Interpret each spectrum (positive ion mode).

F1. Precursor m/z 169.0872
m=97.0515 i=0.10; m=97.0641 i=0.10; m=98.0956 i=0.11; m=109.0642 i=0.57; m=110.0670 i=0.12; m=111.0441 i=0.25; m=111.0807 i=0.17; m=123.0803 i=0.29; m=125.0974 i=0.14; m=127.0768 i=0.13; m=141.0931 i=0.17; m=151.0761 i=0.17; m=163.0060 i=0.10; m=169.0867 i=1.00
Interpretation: Best ion formula, uncertain: C9H13O3+. Estimated probability 0.81. Eluted at 9.9 min.
Structure candidates for C9H12O3 [M+H]+, most likely first: 3-acetyl-2-propan-2-yl-2H-furan-5-one, CC(=O)C1=CC(=O)OC1C(C)C, p=5%; 2-(3-oxobutyl)cyclopentane-1,3-dione, CC(=O)CCC1C(=O)CCC1=O, p=4%; 3-(3-methylbut-2-enyl)oxolane-2,5-dione, CC(C)=CCC1CC(=O)OC1=O, p=4%; something else, p=87%
Peaks: 169.0867 C9H13O3+ precursor; 151.0761 C9H11O2+; 123.0803 C8H11O+; 111.0807 C7H11O+; 111.0441 C6H7O2+; 109.0642 C7H9O+; 97.0641 C6H9O+

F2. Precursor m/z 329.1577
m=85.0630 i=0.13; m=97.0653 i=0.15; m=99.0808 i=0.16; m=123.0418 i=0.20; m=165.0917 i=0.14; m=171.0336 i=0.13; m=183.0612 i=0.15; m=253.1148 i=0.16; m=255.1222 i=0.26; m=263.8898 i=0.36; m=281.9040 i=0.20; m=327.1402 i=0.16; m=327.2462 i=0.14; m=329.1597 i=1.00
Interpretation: Best ion formula, uncertain: C14H26NaO7+. Another ion of the same compound would help confirm this. Eluted at 9.7 min.

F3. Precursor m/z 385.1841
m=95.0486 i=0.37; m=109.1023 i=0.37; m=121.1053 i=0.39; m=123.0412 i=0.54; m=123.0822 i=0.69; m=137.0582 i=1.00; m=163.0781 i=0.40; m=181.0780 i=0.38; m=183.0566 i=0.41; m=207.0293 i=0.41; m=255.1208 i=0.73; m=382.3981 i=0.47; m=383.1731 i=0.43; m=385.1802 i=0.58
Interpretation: Small ions: 109.1023 C8H13+. Eluted at 9.8 min.

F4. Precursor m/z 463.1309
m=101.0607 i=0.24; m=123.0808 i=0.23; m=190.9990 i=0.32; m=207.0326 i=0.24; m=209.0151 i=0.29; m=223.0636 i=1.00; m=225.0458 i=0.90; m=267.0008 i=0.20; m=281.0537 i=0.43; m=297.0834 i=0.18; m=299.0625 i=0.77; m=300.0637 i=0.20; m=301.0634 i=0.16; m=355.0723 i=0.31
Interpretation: Small ions: 101.0607 C5H9O2+. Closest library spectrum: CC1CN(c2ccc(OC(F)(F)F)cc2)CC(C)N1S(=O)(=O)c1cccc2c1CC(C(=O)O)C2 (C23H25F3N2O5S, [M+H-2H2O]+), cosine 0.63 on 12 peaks; too weak to name it. Eluted at 9.9 min.

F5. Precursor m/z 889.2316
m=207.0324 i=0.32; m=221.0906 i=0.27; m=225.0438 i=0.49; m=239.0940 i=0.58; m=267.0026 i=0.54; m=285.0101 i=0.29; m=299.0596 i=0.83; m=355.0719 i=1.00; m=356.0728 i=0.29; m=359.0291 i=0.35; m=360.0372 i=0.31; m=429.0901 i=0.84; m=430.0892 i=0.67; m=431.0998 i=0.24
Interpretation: Likely siloxane background ion. A better scan would help confirm this. Estimated probability 0.93. Eluted at 9.8 min.

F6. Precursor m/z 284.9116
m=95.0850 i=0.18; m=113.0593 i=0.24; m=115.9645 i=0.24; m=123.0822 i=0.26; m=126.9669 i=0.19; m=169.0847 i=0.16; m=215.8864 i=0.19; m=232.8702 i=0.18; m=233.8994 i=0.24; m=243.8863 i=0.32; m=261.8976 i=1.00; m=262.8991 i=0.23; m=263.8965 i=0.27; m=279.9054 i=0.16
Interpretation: No confident match or formula. Eluted at 9.7 min.

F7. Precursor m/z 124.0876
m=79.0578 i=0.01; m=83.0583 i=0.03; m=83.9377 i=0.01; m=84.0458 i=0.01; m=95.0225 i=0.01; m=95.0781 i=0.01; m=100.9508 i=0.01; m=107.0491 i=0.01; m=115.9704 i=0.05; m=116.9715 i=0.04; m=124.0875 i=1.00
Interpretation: Best ion formula, uncertain: C6H10N3+. A better scan would help confirm this. Eluted at 10.0 min.

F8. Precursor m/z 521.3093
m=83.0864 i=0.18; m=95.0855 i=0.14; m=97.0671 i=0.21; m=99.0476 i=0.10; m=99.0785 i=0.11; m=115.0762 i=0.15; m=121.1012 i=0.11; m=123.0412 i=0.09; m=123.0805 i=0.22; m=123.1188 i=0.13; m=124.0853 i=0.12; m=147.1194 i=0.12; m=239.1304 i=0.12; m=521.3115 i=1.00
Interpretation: Small ions: 121.1012 C9H13+, 115.0762 C6H11O2+, 95.0855 C7H11+, 83.0864 C6H11+. Eluted at 9.8 min.

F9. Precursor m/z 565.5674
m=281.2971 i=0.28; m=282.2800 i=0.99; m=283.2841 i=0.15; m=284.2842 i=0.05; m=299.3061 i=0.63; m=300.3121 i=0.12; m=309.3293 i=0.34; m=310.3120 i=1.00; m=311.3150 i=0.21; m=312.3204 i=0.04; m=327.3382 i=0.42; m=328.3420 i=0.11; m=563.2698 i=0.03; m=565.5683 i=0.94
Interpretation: Likely N-[2-(hexadecanoylamino)ethyl]octadecanamide, CCCCCCCCCCCCCCCCCC(=O)NCCNC(=O)CCCCCCCCCCCCCCC or a close isomer (C36H72N2O2, [M+H]+). Estimated probability 0.72. Eluted at 9.9 min.
Structure candidates for C36H72N2O2 [M+H]+, most likely first: N-[2-(hexadecanoylamino)ethyl]octadecanamide, CCCCCCCCCCCCCCCCCC(=O)NCCNC(=O)CCCCCCCCCCCCCCC, p=72%; something else, p=28%
Peaks: 565.5683 C36H73N2O2+ precursor; 327.3382 C20H43N2O+; 310.3120 C20H40NO+; 299.3061 C18H39N2O+; 282.2800 C18H36NO+; 281.2971 C18H37N2+

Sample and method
Species: Eggerthella lenta
Mass spectrometer: maXis
Preparation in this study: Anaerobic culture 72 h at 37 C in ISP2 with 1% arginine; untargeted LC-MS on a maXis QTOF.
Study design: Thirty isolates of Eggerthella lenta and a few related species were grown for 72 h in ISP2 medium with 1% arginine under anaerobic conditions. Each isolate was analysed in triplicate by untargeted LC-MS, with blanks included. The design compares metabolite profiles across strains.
Strain: MR1n12
Medium: ISP2 with 1% arginine
Setting: anaerobic, 37 C
Time: 72 h
Method: maXis
Dataset: UCSF E lenta cultures of 30 isolates
Keywords: culture
